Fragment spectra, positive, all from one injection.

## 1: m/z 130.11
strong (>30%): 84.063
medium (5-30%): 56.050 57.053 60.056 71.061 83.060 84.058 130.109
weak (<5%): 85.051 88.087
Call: Fragments with one fitting formula: 83.060 C4H7N2+, 71.061 C3H7N2+, 56.050 C3H6N+. tR 12.1 min.

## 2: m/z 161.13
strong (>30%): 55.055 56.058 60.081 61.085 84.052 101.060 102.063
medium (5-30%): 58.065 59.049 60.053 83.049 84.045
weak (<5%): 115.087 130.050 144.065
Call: Fragments with one fitting formula: 101.060 C5H9O2+, 60.081 C3H10N+, 59.049 C3H7O+, 58.065 C3H8N+, 55.055 C4H7+. tR 11.1 min.

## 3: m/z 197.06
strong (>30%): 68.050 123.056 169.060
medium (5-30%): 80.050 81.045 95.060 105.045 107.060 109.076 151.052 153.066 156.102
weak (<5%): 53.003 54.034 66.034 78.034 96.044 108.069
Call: Fragments with one fitting formula: 109.076 C6H9N2+, 107.060 C6H7N2+, 105.045 C6H5N2+, 95.060 C5H7N2+, 81.045 C4H5N2+, 80.050 C5H6N+, 68.050 C4H6N+. tR 11.5 min.

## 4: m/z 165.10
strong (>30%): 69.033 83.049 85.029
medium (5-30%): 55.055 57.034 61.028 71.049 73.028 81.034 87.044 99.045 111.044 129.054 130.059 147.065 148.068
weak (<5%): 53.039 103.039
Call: Fragments with one fitting formula: 83.049 C5H7O+, 71.049 C4H7O+, 69.033 C4H5O+, 57.034 C3H5O+, 55.055 C4H7+. tR 11.9 min.

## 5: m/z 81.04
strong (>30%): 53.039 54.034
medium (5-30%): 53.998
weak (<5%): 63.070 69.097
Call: Not annotated. tR 11.9 min.

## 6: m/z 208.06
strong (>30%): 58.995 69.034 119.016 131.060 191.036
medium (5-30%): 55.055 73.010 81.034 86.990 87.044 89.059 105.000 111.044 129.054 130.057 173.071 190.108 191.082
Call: Fragments with one fitting formula: 173.071 C10H9N2O+, 129.054 C6H9O3+, 111.044 C6H7O2+, 87.044 C4H7O2+, 81.034 C5H5O+, 69.034 C4H5O+, 55.055 C4H7+. tR 11.2 min.

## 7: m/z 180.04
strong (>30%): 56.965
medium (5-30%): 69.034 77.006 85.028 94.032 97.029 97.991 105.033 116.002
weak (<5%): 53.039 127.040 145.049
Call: Fragments with one fitting formula: 97.029 C5H5O2+, 85.028 C4H5O2+, 69.034 C4H5O+. tR 11.0 min.

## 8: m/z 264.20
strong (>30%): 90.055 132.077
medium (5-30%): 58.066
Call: Fragments with one fitting formula: 90.055 C3H8NO2+, 58.066 C3H8N+. tR 11.8 min.

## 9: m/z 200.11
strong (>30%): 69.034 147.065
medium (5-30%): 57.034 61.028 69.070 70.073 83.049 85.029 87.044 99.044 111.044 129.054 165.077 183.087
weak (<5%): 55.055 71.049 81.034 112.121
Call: Fragments with one fitting formula: 83.049 C5H7O+, 69.070 C5H9+, 69.034 C4H5O+, 57.034 C3H5O+. tR 11.7 min.

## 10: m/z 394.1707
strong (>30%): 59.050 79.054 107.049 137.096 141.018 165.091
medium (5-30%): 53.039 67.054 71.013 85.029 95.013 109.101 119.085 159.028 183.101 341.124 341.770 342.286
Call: Fragments with one fitting formula: 137.096 C9H13O+, 119.085 C9H11+, 109.101 C8H13+, 95.013 C5H3O2+, 85.029 C4H5O2+, 79.054 C6H7+, 71.013 C3H3O2+, 67.054 C5H7+, 59.050 C3H7O+, 53.039 C4H5+. tR 11.9 min.

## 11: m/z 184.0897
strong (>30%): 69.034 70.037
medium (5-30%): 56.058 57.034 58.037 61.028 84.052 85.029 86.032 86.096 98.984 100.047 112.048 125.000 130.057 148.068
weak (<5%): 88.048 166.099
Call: Unknown. tR 12.0 min.

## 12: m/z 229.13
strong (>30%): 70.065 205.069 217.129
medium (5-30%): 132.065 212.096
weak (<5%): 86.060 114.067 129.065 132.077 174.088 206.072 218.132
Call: Fragments with one fitting formula: 132.065 C5H10NO3+, 70.065 C4H8N+. tR 12.0 min.

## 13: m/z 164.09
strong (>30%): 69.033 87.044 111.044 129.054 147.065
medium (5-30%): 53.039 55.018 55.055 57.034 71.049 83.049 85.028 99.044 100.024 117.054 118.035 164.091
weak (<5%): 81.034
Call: Fragments with one fitting formula: 117.054 C5H9O3+, 87.044 C4H7O2+, 71.049 C4H7O+, 57.034 C3H5O+. tR 11.8 min.

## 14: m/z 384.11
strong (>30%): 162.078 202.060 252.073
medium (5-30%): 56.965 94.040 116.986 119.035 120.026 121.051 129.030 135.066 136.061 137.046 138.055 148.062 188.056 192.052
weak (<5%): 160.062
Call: Fragments with one fitting formula: 138.055 C7H8NO2+, 137.046 C5H5N4O+, 136.061 C5H6N5+, 135.066 C6H7N4+, 121.051 C5H5N4+, 94.040 C4H4N3+. tR 11.8 min.

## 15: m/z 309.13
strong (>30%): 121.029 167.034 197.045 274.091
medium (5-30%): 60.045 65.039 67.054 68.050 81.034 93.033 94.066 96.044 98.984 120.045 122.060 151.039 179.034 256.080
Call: Fragments with one fitting formula: 96.044 C5H6NO+, 93.033 C6H5O+, 81.034 C5H5O+, 68.050 C4H6N+, 67.054 C5H7+, 65.039 C5H5+, 60.045 C2H6NO+. tR 11.3 min.

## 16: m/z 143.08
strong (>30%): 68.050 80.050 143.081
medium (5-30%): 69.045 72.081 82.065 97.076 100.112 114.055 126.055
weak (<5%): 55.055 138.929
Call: Fragments with one fitting formula: 126.055 C6H8NO2+, 114.055 C5H8NO2+, 97.076 C5H9N2+, 82.065 C5H8N+, 80.050 C5H6N+, 72.081 C4H10N+, 69.045 C3H5N2+, 68.050 C4H6N+. tR 11.8 min.

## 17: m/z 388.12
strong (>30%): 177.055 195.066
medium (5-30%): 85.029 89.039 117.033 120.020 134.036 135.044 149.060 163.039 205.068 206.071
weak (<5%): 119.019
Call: Fragments with one fitting formula: 89.039 C7H5+, 85.029 C4H5O2+. tR 11.8 min.

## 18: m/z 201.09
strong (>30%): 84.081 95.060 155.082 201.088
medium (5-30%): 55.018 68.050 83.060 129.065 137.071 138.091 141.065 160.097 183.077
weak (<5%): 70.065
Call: Fragments with one fitting formula: 95.060 C5H7N2+, 84.081 C5H10N+, 70.065 C4H8N+, 68.050 C4H6N+, 55.018 C3H3O+. tR 11.2 min.

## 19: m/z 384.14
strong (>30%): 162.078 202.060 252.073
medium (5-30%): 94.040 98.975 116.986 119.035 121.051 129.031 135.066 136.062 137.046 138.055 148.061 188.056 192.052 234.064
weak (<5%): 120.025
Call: Fragments with one fitting formula: 148.061 C6H6N5+, 138.055 C7H8NO2+, 137.046 C5H5N4O+, 136.062 C5H6N5+, 135.066 C6H7N4+, 121.051 C5H5N4+, 94.040 C4H4N3+. tR 11.9 min.

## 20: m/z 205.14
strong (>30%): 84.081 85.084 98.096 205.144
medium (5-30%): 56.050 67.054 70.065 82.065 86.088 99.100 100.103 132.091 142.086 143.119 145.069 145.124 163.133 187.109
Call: Fragments with one fitting formula: 163.133 C8H19O3+, 98.096 C6H12N+. tR 11.4 min.

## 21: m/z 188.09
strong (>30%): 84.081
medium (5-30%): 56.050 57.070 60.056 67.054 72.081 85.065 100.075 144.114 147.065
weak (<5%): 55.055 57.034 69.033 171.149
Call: Fragments with one fitting formula: 100.075 C5H10NO+, 85.065 C5H9O+, 84.081 C5H10N+, 72.081 C4H10N+, 67.054 C5H7+, 57.070 C4H9+. tR 11.8 min.

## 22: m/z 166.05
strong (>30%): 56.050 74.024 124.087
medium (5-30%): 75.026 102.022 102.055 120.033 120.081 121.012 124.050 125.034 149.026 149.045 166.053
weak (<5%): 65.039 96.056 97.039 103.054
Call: Fragments with one fitting formula: 125.034 C5H5N2O2+, 102.055 C4H8NO2+, 74.024 C2H4NO2+, 56.050 C3H6N+. tR 11.2 min.

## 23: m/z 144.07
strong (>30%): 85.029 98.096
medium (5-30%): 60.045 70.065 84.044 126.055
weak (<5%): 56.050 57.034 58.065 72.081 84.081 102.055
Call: Fragments with one fitting formula: 98.096 C6H12N+, 70.065 C4H8N+. tR 11.8 min.

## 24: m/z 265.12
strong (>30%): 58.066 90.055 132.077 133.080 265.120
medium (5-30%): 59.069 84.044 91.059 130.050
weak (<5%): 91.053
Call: Fragments with one fitting formula: 130.050 C5H8NO3+, 90.055 C3H8NO2+, 84.044 C4H6NO+, 58.066 C3H8N+. tR 12.0 min.

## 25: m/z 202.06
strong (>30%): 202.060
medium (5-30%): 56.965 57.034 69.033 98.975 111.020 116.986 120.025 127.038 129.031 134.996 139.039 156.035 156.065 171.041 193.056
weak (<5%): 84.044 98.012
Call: Fragments with one fitting formula: 139.039 C7H7O3+, 84.044 C4H6NO+, 69.033 C4H5O+, 57.034 C3H5O+. tR 11.8 min.

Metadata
Organism: Homo sapiens
Instrument: Q Exactive
Method: pHILIC, Q Exactive, positive mode MS/MS
Material: urine
Clinical group: resistant hypertension patients
Extract: chloroform/methanol/water (1:3:1)
Smoking: ExSmoker
Dataset: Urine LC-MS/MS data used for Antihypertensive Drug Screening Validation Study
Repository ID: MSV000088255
